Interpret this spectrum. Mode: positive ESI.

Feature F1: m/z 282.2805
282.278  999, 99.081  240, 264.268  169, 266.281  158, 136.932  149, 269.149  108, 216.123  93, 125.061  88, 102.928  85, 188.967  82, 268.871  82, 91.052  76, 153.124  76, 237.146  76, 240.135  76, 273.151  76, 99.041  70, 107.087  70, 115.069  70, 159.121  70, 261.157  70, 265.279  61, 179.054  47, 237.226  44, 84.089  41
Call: Best ion formula, uncertain: C18H36NO+. Possibly formed in the source. Eluted at 7.5 min.

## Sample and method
Sample origin: Mus musculus
Instrument: maXis
Preparation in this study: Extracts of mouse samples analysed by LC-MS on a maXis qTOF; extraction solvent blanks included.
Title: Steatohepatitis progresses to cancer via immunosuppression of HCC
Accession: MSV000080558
